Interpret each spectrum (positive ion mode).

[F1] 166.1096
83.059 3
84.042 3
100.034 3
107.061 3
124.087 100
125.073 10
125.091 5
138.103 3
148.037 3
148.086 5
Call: Unassigned. RT 9.1 min.

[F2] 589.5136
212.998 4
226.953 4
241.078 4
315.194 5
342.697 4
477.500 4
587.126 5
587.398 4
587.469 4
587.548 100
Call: Tentative composition C36H70NaO4+. This ion alone may not settle the call. Some main peaks are unassigned, so the spectrum may be mixed. RT 9.5 min.

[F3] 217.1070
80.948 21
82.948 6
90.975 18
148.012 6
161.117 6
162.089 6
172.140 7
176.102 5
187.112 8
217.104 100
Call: Likely inorganic or metal-containing ion. This scan alone may not settle the call. RT 9.1 min.

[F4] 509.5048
90.089 10
253.268 35
254.248 100 C16H32NO+
255.264 10
282.280 66 C18H36NO+
283.282 29
299.310 18
319.874 10
506.332 13
509.504 96 C32H65N2O2+ precursor
Call: Likely N-[2-(tetradecanoylamino)ethyl]hexadecanamide, CCCCCCCCCCCCCCCC(=O)NCCNC(=O)CCCCCCCCCCCCC or a close isomer (C32H64N2O2, [M+H]+). Class: Fatty Acyls. This scan alone may not settle the call. RT 9.6 min.
Possible structures for C32H64N2O2 [M+H]+ (probability): N-[2-(tetradecanoylamino)ethyl]hexadecanamide, CCCCCCCCCCCCCCCC(=O)NCCNC(=O)CCCCCCCCCCCCC 73% | none of these 27%

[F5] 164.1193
83.060 8 C4H7N2+
84.040 8
107.058 13
122.885 9
123.080 7
124.086 100 C6H10N3+
125.069 14
147.089 10
148.087 23 C8H10N3+
164.120 26 C9H14N3+ precursor
Call: Likely formula C9H13N3 ([M+H]+, ion C9H14N3+). RT 9.8 min.

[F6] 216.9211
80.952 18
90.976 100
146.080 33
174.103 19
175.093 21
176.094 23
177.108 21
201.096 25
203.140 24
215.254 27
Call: Probably not a sample metabolite as such: salt cluster ion, C2O2ClF3Na3+. This scan alone may not settle the call. RT 9.0 min.

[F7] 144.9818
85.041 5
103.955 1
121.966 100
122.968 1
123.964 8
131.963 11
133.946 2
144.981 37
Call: Likely inorganic or metal-containing ion. RT 9.8 min.

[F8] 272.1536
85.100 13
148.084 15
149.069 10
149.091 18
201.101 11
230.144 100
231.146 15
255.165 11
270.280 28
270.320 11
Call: Neutral losses: C2H2O to 230.144. RT 9.6 min.

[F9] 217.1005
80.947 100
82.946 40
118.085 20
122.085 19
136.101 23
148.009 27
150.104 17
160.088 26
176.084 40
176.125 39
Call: Likely inorganic or metal-containing ion. This scan alone may not settle the call. RT 9.8 min.

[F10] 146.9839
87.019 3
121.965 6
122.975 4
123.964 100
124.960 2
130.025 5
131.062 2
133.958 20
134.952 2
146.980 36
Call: Likely inorganic or metal-containing ion. RT 10.0 min.

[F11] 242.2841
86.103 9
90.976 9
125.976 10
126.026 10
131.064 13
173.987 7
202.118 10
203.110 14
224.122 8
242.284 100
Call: Tentative composition C16H36N+. RT 9.2 min.

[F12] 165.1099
83.059 3
84.044 6
107.061 3
123.080 2
124.086 100 C6H10N3+
125.085 12
139.055 4
146.910 3
148.086 9
165.111 20 C6H14N4Na+ precursor
Call: Tentative composition C6H14N4Na+. The call may need more than this one scan. RT 9.6 min.

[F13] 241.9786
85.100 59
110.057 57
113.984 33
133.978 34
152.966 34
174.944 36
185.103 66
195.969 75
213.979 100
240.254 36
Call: Tentative composition C10H6Cl2NO2+. This scan alone may not settle the call. RT 10.1 min.

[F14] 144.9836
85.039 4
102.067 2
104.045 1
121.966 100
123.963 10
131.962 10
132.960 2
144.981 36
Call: Tentative composition C5H2N2NaS+. This scan alone may not settle the call. Some main peaks are unassigned, so the spectrum may be mixed. RT 9.8 min.

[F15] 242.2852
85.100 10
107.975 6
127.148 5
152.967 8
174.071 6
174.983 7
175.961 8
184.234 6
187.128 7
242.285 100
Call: Tentative composition C16H36N+. RT 9.9 min.

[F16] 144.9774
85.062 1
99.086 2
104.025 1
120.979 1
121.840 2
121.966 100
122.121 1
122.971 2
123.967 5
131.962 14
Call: Likely inorganic or metal-containing ion. RT 9.4 min.

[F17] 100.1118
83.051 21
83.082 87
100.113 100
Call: Ion formula C6H14N+; adduct and structure open. This scan alone may not settle the call. RT 9.5 min.

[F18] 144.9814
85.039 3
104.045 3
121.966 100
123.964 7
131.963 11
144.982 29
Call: Likely inorganic or metal-containing ion. RT 9.2 min.

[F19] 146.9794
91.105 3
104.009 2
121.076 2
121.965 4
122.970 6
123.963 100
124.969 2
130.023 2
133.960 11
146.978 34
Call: Likely inorganic or metal-containing ion. RT 10.1 min.

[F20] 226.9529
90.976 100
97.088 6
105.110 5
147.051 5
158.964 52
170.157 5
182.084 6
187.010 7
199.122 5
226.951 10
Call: Likely inorganic or metal-containing ion. RT 9.9 min.

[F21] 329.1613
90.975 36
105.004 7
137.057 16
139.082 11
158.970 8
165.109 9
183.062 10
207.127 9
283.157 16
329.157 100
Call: Neutral losses: CH2O2 to 283.157. RT 9.9 min.

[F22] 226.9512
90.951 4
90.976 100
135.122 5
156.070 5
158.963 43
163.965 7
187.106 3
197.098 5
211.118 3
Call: Probably not a sample metabolite as such: salt cluster ion, C3HO4F3Na3+. RT 9.3 min.

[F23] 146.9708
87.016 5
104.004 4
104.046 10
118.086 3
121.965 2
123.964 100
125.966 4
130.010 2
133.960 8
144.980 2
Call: Likely inorganic or metal-containing ion. RT 9.2 min.

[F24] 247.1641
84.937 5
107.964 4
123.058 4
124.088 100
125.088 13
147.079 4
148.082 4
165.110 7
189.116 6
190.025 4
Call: Possibly a dimer of the ion at 124.088. Tentative formulas, best first: C11H23N2O4+ (score 0.10, explains 35%). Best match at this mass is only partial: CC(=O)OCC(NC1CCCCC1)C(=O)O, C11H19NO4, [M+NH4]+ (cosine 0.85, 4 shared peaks). RT 9.1 min.

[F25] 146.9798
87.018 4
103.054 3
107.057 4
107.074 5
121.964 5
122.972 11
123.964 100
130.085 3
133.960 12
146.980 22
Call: Likely inorganic or metal-containing ion. RT 9.2 min.

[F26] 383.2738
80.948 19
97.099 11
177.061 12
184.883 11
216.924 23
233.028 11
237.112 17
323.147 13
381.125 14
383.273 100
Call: Unknown. RT 9.3 min.

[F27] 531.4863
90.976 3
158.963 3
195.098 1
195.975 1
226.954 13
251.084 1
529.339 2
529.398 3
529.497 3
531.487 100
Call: Ion formula C32H64N2NaO2+; adduct and structure open. This ion alone may not settle the call. RT 9.6 min.

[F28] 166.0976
84.045 5 C4H6NO+
106.063 4
107.059 5 C6H7N2+
108.046 4
109.044 4
123.078 5
124.087 100 C6H10N3+
125.083 13
148.088 10 C8H10N3+
166.099 92 C8H12N3O+ precursor
Call: Likely formula C8H11N3O ([M+H]+, ion C8H12N3O+). This scan alone may not settle the call. RT 9.6 min.

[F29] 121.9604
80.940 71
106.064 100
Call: Likely inorganic or metal-containing ion. This scan alone may not settle the call. RT 9.7 min.

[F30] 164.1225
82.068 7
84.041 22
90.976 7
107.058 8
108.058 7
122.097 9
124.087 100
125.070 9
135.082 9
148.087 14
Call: By mass alone: 135.082 C9H11O+. RT 10.0 min.

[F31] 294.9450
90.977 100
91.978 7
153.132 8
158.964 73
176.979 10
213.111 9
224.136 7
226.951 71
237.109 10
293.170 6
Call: Likely inorganic or metal-containing ion. RT 9.8 min.

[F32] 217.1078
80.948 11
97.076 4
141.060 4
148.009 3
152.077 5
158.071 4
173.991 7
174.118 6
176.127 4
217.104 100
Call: Likely inorganic or metal-containing ion. This scan alone may not settle the call. RT 9.7 min.

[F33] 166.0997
80.947 1
84.045 2
107.060 3 C6H7N2+
124.086 60 C6H10N3+
125.072 7
147.091 2
148.087 6 C8H10N3+
149.078 2
151.010 2
166.098 100 C8H12N3O+ precursor
Call: Likely formula C8H11N3O ([M+H]+, ion C8H12N3O+). RT 9.3 min.
Possible structures for C8H11N3O [M+H]+ (probability): CC(=O)Nc1ccc(C)c(N)n1 (in silico) 8% | N-(2,4-diaminophenyl)acetamide, CC(=O)Nc1ccc(N)cc1N 8% | CC(=O)Nc1nc(N)ccc1C (in silico) 4% | CC(=O)Nc1cc(C)cc(N)n1 (in silico) 4% | none of these 76%

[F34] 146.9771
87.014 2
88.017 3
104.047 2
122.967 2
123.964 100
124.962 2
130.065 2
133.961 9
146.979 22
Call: Likely inorganic or metal-containing ion. RT 9.1 min.

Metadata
Instrument: impact
Method: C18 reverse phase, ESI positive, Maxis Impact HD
Run type: blank
Data set: Malawi Legume Study
Keywords: Stool, metabolomics
Repository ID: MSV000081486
